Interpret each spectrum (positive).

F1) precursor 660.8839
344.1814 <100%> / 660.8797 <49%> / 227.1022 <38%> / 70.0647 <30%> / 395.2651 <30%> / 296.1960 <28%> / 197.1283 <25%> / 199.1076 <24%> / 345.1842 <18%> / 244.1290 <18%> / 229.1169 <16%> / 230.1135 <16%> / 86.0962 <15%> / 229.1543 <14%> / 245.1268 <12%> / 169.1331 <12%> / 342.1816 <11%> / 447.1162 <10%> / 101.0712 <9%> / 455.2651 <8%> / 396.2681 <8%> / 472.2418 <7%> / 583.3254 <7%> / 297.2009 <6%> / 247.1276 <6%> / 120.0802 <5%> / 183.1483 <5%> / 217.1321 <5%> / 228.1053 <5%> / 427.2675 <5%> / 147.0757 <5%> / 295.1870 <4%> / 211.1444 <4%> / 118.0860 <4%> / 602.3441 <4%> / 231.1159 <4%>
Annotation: Fragments with one fitting formula: 120.0802 C8H10N+, 101.0712 C4H9N2O+, 86.0962 C5H12N+, 70.0647 C4H8N+. Possible markers: 86.0962 (leucine or isoleucine immonium), 70.0647 (proline immonium). No confident formula. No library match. RT 396 s.

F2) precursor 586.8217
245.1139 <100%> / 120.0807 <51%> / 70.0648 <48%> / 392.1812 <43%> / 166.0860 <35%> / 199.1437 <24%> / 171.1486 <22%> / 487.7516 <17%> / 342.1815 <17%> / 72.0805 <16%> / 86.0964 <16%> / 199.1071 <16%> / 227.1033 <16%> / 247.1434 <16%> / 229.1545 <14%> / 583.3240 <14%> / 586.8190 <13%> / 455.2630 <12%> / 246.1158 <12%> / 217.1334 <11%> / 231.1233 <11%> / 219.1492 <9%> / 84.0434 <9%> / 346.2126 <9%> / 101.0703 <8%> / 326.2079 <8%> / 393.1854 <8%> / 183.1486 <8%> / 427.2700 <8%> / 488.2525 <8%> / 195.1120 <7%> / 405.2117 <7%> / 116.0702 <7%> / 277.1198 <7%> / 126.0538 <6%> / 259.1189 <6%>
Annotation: Fragments with one fitting formula: 120.0807 C8H10N+, 116.0702 C5H10NO2+, 101.0703 C4H9N2O+, 86.0964 C5H12N+, 72.0805 C4H10N+, 70.0648 C4H8N+. Possible markers: 120.0807 (phenylalanine immonium), 86.0964 (leucine or isoleucine immonium), 70.0648 (proline immonium). No confident formula. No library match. RT 396 s.

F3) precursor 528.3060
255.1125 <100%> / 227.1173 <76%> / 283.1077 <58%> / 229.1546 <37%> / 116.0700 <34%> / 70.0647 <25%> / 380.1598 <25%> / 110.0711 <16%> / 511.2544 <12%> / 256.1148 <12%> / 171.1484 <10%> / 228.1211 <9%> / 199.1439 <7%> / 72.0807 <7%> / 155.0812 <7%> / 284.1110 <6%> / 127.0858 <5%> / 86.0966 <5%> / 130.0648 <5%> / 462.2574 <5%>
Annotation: Fragments with one fitting formula: 116.0700 C5H10NO2+, 86.0966 C5H12N+, 72.0807 C4H10N+, 70.0647 C4H8N+. Possible markers: 70.0647 (proline immonium). Formula candidates: C29H42N3O6+ (score 0.08, explains 92%). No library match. RT 396 s.

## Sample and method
Source: Burkholderia
Mass spectrometer: impact
This injection: medium: LB; strain: Burkholderia cenocepacia C5424; extract: solid-phase extraction; time: 24 h
Title: Burkholderia trimethoprim LB
